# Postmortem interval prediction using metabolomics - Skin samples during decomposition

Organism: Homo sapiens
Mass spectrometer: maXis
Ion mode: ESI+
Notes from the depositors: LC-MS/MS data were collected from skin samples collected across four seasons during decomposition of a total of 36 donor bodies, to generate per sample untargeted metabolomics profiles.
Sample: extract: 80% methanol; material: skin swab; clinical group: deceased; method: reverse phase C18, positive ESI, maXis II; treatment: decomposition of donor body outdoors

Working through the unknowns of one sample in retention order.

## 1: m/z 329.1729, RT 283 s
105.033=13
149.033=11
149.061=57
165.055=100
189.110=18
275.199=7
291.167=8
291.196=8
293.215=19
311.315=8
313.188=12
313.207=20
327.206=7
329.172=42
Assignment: Tentative composition C20H25O4+. (p = 0.57).
Fragment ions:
- 329.172 = C20H25O4+ precursor
- 165.055 = C9H9O3+
- 149.061 = C9H9O2+
- 105.033 = C7H5O+

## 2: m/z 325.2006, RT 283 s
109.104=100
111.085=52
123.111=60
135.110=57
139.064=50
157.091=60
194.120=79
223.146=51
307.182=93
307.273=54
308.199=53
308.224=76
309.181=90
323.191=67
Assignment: Tentative composition C18H29O5+. This scan alone may not settle the call. Much of the strong signal is not assigned to this ion.

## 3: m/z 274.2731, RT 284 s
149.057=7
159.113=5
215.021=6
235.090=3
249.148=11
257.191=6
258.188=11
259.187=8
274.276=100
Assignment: Ion formula C16H36NO2+; adduct and structure open. This scan alone may not settle the call.

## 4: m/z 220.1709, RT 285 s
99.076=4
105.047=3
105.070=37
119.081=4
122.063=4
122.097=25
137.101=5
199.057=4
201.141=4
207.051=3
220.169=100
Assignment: Ion C14H22NO+, likely [M+H]+ of C14H21NO; structure open. This scan alone may not settle the call. (p = 0.92).
Fragment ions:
- 220.169 = C14H22NO+ precursor
- 122.097 = C8H12N+ loss of C6H10O
- 105.070 = C8H9+
Structure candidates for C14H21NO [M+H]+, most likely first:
- 4-methyl-N-(2-phenylethyl)pentanamide, CC(C)CCC(=O)NCCc1ccccc1 (in silico), p=0.14
- none of these, p=0.86

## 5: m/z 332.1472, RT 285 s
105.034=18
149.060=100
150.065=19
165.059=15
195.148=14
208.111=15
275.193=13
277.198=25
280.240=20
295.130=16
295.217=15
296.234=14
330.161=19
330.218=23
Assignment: Ion formula C18H22NO5+; adduct and structure open. This scan alone may not settle the call. Much of the strong signal is not assigned to this ion.

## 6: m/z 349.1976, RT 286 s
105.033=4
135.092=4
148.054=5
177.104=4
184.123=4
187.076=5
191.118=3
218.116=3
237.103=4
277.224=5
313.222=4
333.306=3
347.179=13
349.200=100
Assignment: Ion formula C18H30NaO5+; adduct and structure open. This ion alone may not settle the call.

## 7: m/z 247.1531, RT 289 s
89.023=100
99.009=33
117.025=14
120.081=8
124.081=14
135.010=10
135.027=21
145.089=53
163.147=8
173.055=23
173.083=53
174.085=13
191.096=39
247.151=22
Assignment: Ion C12H23O5+, likely [M+H]+ of C12H22O5; structure open. This scan alone may not settle the call. (p = 0.93).
Fragment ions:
- 247.151 = C12H23O5+ precursor
- 173.083 = C8H13O4+ loss of C4H10O
- 135.027 = C4H7O5+
- 99.009 = C4H3O3+
- 89.023 = C3H5O3+
Structure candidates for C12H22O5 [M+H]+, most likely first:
- dibutyl (s)-malate, CCCCOC(=O)CC(O)C(=O)OCCCC, p=0.17
- butyl 2-(2-butoxy-2-oxoethoxy)acetate, CCCCOC(=O)COCC(=O)OCCCC, p=0.05
- none of these, p=0.78

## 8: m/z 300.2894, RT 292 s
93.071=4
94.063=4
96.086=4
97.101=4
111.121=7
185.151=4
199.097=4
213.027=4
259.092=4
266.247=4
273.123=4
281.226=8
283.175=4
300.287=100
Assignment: Tentative composition C18H38NO2+.

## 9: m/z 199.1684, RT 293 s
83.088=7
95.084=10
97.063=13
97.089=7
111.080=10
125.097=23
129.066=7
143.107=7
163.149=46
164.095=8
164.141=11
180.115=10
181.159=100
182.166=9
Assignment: Tentatively gamma-Dodecalactone, CCCCCCCCC1CCC(=O)O1 or a related isomer (C12H22O2, [M+H]+). (p = 0.67).
Fragment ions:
- 181.159 = C12H21O+ loss of H2O
- 163.149 = C12H19+ loss of 2 H2O
- 143.107 = C8H15O2+ loss of C4H8
- 125.097 = C8H13O+ loss of C4H10O
- 111.080 = C7H11O+ loss of C5H12O
- 95.084 = C7H11+
Structure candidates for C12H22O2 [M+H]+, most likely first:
- 5-Dodecanolide, CCCCCCCC1CCCC(=O)O1, p=0.30
- gamma-Dodecalactone, CCCCCCCCC1CCC(=O)O1, p=0.12
- 4-(7-methyloctyl)oxetan-2-one, CC(C)CCCCCCC1CC(=O)O1, p=0.04
- 9-butyloxonan-2-one, CCCCC1CCCCCCC(=O)O1, p=0.04
- none of these, p=0.50

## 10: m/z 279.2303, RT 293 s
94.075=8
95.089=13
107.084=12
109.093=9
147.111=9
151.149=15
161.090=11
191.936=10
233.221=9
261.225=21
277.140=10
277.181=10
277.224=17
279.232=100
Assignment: Ion formula C18H31O2+; adduct and structure open. This scan alone may not settle the call.

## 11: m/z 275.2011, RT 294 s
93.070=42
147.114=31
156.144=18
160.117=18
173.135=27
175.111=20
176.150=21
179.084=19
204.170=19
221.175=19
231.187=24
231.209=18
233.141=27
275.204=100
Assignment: Ion formula C18H27O2+; adduct and structure open. This scan alone may not settle the call. Much of the strong signal is not assigned to this ion.

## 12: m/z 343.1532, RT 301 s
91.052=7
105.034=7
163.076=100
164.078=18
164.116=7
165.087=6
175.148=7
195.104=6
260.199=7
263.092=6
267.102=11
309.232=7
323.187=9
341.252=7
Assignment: [M+H]+ of C20H22O5; best candidate, uncertain: Di(propylene glycol) dibenzoate, CC(COCC(C)OC(=O)c1ccccc1)OC(=O)c1ccccc1. (p = 0.63).
Fragment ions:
- 267.102 = C17H15O3+ loss of C3H8O2
- 263.092 = C14H15O5+ loss of C6H8
- 175.148 = C13H19+
- 163.076 = C10H11O2+
- 105.034 = C7H5O+
Structure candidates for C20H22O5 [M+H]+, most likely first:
- Di(propylene glycol) dibenzoate, CC(COCC(C)OC(=O)c1ccccc1)OC(=O)c1ccccc1, p=0.63
- 2-(2-benzoyloxypropoxy)propyl benzoate, CC(COC(=O)c1ccccc1)OCC(C)OC(=O)c1ccccc1, p=0.03
- none of these, p=0.34

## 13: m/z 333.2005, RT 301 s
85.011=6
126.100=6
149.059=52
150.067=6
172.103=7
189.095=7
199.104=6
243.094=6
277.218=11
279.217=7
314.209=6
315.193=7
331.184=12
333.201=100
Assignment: Tentative composition C18H30NaO4+. This ion alone may not settle the call.

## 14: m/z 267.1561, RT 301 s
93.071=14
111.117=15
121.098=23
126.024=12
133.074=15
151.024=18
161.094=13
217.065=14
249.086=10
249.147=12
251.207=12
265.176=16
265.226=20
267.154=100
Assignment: Neutral losses: H2O to 249.147, C6H10O4 to 121.098. By mass alone: 111.117 C8H15+, 93.071 C7H9+.

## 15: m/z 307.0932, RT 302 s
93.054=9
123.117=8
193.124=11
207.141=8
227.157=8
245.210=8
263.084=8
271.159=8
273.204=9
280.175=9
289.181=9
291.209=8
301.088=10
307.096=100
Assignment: Tentative composition C17H16NaO4+. This ion alone may not settle the call.

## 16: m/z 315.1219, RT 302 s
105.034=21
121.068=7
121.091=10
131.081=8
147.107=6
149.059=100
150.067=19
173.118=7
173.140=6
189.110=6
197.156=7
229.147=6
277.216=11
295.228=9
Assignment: Ion C18H19O5+, likely [M+H]+ of C18H18O5; structure open. (p = 0.72).
Fragment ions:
- 149.059 = C9H9O2+
- 105.034 = C7H5O+
Structure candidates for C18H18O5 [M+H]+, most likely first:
- Diethylene glycol dibenzoate, O=C(OCCOCCOC(=O)c1ccccc1)c1ccccc1, p=0.43
- none of these, p=0.57

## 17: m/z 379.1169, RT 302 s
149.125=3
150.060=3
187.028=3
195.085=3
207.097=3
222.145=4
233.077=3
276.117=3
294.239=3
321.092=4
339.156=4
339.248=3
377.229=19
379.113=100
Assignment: Tentative composition C20H20NaO6+. This ion alone may not settle the call.

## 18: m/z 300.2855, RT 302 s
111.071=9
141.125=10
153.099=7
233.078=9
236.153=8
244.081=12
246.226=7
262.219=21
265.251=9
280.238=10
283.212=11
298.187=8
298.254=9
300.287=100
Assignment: Tentative composition C18H38NO2+. This scan alone may not settle the call.

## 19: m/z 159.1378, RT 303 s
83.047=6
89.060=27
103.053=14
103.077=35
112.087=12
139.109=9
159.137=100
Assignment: Ion C9H19O2+, likely [M+H]+ of C9H18O2; structure open. This scan alone may not settle the call. (p = 0.89).
Fragment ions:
- 159.137 = C9H19O2+ precursor
- 103.077 = C5H11O2+ loss of C4H8
Structure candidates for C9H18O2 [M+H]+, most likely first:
- Methyl n-octanoate, CCCCCCCC(=O)OC, p=0.38
- Perlargonic acid, CCCCCCCCC(=O)O, p=0.10
- butyl (2R)-2-methylbutanoate, CCCCOC(=O)C(C)CC, p=0.04
- none of these, p=0.48

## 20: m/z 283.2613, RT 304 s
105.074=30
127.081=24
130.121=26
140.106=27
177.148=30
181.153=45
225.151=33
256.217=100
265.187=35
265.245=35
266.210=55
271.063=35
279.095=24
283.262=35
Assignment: Tentative composition C18H35O2+. This scan alone may not settle the call. Much of the strong signal is not assigned to this ion.

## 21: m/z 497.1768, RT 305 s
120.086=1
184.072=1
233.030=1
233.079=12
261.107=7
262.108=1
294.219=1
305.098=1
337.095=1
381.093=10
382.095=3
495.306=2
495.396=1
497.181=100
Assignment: Ion C25H30NaO9+, likely [M+Na]+ of C25H30O9; structure open. This scan alone may not settle the call. (p = 0.86).
Fragment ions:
- 497.181 = C25H30NaO9+ precursor
- 381.093 = C19H18NaO7+
- 337.095 = C16H17O8+
- 305.098 = C14H18NaO6+
- 233.030 = C8H9O8+

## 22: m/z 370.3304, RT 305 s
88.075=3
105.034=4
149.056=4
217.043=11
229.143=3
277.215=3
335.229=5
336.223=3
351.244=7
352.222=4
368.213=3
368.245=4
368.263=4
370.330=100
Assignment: Tentative composition C22H44NO3+. This scan alone may not settle the call.

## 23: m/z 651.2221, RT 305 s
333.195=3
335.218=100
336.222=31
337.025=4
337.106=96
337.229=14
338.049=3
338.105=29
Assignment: Ion formula C36H36NaO10+; adduct and structure open.

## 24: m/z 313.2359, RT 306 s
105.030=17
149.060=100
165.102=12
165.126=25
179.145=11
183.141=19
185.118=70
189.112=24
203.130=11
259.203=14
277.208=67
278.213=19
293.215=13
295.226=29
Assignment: Tentative composition C18H33O4+. (p = 0.85).
Fragment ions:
- 295.226 = C18H31O3+ loss of H2O
- 259.203 = C18H27O+ loss of 3 H2O
- 189.112 = C9H17O4+
- 185.118 = C10H17O3+
- 179.145 = C12H19O+
- 165.126 = C11H17O+
- 149.060 = C9H9O2+

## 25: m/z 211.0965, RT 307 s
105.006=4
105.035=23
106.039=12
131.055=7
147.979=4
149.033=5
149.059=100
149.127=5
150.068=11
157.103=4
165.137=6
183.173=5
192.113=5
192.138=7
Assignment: [M+H]+ of C11H14O4, probably 2-(2-Hydroxyethoxy)ethyl benzoate, O=C(OCCOCCO)c1ccccc1. Likely class: Benzene and substituted derivatives. This scan alone may not settle the call. (p = 0.76).
Fragment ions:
- 149.059 = C9H9O2+ (*CCOC(=O)c1ccccc1)
- 105.035 = C7H5O+ benzoyl
Structure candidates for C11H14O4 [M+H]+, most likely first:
- 2-(2-Hydroxyethoxy)ethyl benzoate, O=C(OCCOCCO)c1ccccc1, p=0.76
- none of these, p=0.24

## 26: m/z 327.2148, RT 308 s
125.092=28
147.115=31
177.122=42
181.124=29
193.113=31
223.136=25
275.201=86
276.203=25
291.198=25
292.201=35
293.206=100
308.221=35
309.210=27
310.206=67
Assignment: Ion formula C18H31O5+; adduct and structure open. This scan alone may not settle the call. Much of the strong signal is not assigned to this ion.

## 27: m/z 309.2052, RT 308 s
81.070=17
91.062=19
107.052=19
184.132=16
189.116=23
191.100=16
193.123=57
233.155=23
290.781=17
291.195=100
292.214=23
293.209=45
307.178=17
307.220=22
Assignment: Tentative composition C18H29O4+. Much of the strong signal is not assigned to this ion.

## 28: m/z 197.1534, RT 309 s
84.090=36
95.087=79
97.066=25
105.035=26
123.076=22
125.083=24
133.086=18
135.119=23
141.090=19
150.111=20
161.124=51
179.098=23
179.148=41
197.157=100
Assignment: Neutral losses: C4H8 to 141.090. By mass alone: 95.087 C7H11+.

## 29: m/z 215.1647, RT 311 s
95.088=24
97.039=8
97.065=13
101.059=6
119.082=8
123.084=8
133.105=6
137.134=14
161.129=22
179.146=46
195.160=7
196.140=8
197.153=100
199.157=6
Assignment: Ion C12H23O3+, likely [M+H]+ of C12H22O3; structure open. This scan alone may not settle the call. (p = 0.75).
Fragment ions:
- 197.153 = C12H21O2+ loss of H2O
- 137.134 = C10H17+ loss of C2H6O3
- 101.059 = C5H9O2+
- 97.065 = C6H9O+
